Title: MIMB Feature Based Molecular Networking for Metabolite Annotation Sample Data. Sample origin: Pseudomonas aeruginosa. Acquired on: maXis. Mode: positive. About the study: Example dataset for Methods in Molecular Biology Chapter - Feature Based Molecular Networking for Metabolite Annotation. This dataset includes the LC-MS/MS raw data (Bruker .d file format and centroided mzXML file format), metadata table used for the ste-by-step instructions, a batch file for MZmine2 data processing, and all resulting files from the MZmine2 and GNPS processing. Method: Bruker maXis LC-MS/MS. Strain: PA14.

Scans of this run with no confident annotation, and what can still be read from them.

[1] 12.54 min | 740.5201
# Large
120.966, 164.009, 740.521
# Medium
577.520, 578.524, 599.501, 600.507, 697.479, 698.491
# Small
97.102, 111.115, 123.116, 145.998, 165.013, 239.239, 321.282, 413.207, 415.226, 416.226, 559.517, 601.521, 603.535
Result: C39H76NNaO8P+; most likely C39H76NO8P as [M+Na]+. No structure assigned. Likely class: Glycerophospholipids.
Annotated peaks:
740.521: precursor
697.479: C37H71NaO8P+ (loss of C2H5N)
599.501: C37H68NaO4+
577.520: C37H69O4+
415.226: C21H36O6P+
413.207: C19H35NaO6P+
164.009: C2H8NNaO4P+
145.998: C2H6NNaO3P+
123.116: C9H15+
97.102: C7H13+

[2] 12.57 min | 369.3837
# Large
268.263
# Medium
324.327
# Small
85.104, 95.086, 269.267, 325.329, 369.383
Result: [M+H]+ of C23H48N2O; a weak lead is Stearamidopropyl dimethylamine, CCCCCCCCCCCCCCCCCC(=O)NCCCN(C)C or something close to it.
Annotated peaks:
369.383: precursor
324.327: C21H42NO+ (loss of C2H7N)
268.263: C17H34NO+
95.086: C7H11+
Structure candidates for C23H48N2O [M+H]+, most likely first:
Stearamidopropyl dimethylamine, CCCCCCCCCCCCCCCCCC(=O)NCCCN(C)C 0.59
N-[3-(dimethylamino)propyl]-16-methylheptadecanamide, CC(C)CCCCCCCCCCCCCCC(=O)NCCCN(C)C 0.07
none of these 0.34

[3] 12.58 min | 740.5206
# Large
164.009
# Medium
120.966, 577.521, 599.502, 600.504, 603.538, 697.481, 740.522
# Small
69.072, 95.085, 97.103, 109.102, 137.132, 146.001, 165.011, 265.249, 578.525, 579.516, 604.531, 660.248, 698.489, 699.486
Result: C39H76NNaO8P+; most likely C39H76NO8P as [M+Na]+. No structure assigned. Likely class: Glycerophospholipids.
Annotated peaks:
740.522: precursor
697.481: C37H71NaO8P+ (loss of C2H5N)
604.531: C38H70NO4+
599.502: C37H68NaO4+
577.521: C37H69O4+
265.249: C16H34NaO+
164.009: C2H8NNaO4P+
146.001: C4H5NO3P+
137.132: C10H17+
95.085: C7H11+

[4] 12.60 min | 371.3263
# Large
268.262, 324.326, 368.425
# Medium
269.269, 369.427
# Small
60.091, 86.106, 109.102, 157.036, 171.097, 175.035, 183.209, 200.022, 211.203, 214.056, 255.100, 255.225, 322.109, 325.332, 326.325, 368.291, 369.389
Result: Best ion formula, uncertain: C21H43N2O3+.

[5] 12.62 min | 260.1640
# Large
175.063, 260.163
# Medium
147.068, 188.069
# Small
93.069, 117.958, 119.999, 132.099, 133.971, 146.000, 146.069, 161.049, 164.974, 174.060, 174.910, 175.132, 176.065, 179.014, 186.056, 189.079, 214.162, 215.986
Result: [M+H]+ of C16H21NO2; a weak lead is 2-heptyl-3-hydroxy-4(1H)-Quinolone, CCCCCCCc1nc2ccccc2c(O)c1O or something close to it. Likely class: Quinolines and derivatives.
Annotated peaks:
260.163: precursor
175.063: C10H9NO2+•
147.068: C9H9NO+•
93.069: C7H9+
Structure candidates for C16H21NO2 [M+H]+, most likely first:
2-heptyl-3-hydroxy-4(1H)-Quinolone, CCCCCCCc1nc2ccccc2c(O)c1O 0.32
none of these 0.68

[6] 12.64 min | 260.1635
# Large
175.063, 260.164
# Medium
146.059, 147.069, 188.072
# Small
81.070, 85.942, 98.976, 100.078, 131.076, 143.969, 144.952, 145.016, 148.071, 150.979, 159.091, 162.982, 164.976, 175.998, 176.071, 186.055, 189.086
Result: Likely 2-heptyl-3-hydroxy-4(1H)-Quinolone, CCCCCCCc1nc2ccccc2c(O)c1O or a close isomer (C16H21NO2, [M+H]+). Likely class: Quinolines and derivatives.
Annotated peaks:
260.164: precursor
188.072: C11H10NO2+ (loss of C5H12)
176.071: C10H10NO2+ (loss of C6H12)
175.063: C10H9NO2+•
146.059: C9H8NO+
Structure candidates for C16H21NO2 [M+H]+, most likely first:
2-heptyl-3-hydroxy-4(1H)-Quinolone, CCCCCCCc1nc2ccccc2c(O)c1O 0.43
none of these 0.57

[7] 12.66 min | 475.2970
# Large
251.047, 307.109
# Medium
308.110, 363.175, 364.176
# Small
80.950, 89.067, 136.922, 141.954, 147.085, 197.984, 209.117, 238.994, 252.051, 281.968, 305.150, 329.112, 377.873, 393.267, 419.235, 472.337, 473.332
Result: Best ion formula, uncertain: C28H44O4P+.
Annotated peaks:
419.235: C24H36O4P+ (loss of C4H8)
307.109: C16H20O4P+
251.047: C12H12O4P+
Structure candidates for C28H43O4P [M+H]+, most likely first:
CC(C)(C)CC(C)(C)c1ccc(OP(=O)(O)Oc2ccc(C(C)(C)CC(C)(C)C)cc2)cc1 0.20
bis(2,4-ditert-butylphenyl) hydrogen phosphate, CC(C)(C)c1ccc(OP(=O)(O)Oc2ccc(C(C)(C)C)cc2C(C)(C)C)c(C(C)(C)C)c1 0.07
bis(4-tert-butylphenyl) 2-ethylhexyl phosphate, CCCCC(CC)COP(=O)(Oc1ccc(C(C)(C)C)cc1)Oc1ccc(C(C)(C)C)cc1 0.06
bis(4-octylphenyl) hydrogen phosphate, CCCCCCCCc1ccc(OP(=O)(O)Oc2ccc(CCCCCCCC)cc2)cc1 0.05
none of these 0.62

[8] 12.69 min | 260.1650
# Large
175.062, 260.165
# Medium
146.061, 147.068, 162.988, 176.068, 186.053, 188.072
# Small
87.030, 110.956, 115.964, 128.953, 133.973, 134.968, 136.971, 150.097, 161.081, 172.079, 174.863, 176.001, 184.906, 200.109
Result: C16H22NO2+; most likely C16H21NO2 as [M+H]+. No structure assigned. Likely class: Quinolines and derivatives.
Annotated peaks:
260.165: precursor
175.062: C10H9NO2+•
147.068: C9H9NO+•
146.061: C9H8NO+
Structure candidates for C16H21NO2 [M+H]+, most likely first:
2-heptyl-3-hydroxy-4(1H)-Quinolone, CCCCCCCc1nc2ccccc2c(O)c1O 0.15
none of these 0.85

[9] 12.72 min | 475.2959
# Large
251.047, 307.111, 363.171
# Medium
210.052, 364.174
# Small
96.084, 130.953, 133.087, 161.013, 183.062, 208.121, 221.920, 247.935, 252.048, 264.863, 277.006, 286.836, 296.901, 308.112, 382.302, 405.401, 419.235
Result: Best ion formula, uncertain: C28H44O4P+. This scan alone may not settle the call.
Annotated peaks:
419.235: C24H36O4P+ (loss of C4H8)
363.171: C20H28O4P+
307.111: C16H20O4P+
251.047: C12H12O4P+
130.953: C3O4P+
Structure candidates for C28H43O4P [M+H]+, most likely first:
CC(C)(C)CC(C)(C)c1ccc(OP(=O)(O)Oc2ccc(C(C)(C)CC(C)(C)C)cc2)cc1 0.22
bis(4-tert-butylphenyl) 2-ethylhexyl phosphate, CCCCC(CC)COP(=O)(Oc1ccc(C(C)(C)C)cc1)Oc1ccc(C(C)(C)C)cc1 0.06
bis(4-octylphenyl) hydrogen phosphate, CCCCCCCCc1ccc(OP(=O)(O)Oc2ccc(CCCCCCCC)cc2)cc1 0.04
bis(2,4-ditert-butylphenyl) hydrogen phosphate, CC(C)(C)c1ccc(OP(=O)(O)Oc2ccc(C(C)(C)C)cc2C(C)(C)C)c(C(C)(C)C)c1 0.03
none of these 0.65

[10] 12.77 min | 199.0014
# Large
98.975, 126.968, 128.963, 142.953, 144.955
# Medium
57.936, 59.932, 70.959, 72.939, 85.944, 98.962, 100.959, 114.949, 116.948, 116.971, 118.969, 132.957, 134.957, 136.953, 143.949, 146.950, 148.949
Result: Reads as inorganic or metal-containing ion.

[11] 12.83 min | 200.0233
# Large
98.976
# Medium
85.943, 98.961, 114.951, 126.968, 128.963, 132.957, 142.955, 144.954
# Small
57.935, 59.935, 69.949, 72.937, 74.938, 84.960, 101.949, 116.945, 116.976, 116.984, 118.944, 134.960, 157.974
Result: Reads as inorganic or metal-containing ion.

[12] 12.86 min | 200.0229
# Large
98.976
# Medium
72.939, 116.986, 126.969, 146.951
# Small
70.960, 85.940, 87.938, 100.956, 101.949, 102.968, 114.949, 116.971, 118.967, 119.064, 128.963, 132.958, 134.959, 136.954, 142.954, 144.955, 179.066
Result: Reads as inorganic or metal-containing ion.

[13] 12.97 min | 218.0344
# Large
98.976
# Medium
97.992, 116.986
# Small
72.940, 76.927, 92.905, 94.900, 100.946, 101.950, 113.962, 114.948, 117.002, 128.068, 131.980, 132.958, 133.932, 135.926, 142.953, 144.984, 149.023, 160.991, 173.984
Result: Reads as inorganic or metal-containing ion.

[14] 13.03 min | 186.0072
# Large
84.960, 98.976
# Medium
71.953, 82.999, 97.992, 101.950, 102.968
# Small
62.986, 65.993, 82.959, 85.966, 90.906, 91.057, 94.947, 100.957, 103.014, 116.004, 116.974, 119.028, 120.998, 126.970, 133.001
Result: Reads as inorganic or metal-containing ion.

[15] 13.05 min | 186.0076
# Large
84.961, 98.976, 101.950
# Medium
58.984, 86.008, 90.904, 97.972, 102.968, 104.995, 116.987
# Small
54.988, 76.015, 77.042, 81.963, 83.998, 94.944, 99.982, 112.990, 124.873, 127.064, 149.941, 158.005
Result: Reads as inorganic or metal-containing ion.

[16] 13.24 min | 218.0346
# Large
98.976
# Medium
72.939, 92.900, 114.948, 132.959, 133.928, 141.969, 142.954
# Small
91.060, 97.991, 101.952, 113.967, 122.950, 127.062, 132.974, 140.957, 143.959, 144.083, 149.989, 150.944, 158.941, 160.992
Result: Reads as inorganic or metal-containing ion.

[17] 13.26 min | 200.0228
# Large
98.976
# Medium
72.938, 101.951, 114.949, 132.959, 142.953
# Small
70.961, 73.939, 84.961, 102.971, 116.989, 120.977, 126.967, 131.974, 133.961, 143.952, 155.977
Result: Reads as inorganic or metal-containing ion.

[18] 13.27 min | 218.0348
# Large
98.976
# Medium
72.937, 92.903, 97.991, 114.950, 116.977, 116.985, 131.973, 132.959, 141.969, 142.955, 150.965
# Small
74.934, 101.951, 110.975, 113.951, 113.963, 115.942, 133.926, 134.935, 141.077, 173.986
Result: Reads as inorganic or metal-containing ion.

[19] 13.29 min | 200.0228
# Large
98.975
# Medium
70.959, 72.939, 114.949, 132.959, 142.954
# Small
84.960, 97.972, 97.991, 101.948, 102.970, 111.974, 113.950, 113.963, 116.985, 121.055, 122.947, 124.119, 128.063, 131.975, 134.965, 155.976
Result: Reads as inorganic or metal-containing ion.

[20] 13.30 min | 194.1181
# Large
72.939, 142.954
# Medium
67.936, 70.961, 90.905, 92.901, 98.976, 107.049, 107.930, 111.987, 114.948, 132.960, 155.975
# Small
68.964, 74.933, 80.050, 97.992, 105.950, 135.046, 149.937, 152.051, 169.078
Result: Reads as inorganic or metal-containing ion.

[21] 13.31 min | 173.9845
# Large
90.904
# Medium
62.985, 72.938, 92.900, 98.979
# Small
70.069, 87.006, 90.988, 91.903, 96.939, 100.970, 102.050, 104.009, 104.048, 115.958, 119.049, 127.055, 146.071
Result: Reads as inorganic or metal-containing ion.

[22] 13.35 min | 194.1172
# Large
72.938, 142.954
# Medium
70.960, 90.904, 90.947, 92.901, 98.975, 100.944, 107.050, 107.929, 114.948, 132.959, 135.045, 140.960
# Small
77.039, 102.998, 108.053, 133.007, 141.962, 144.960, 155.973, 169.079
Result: Reads as inorganic or metal-containing ion.
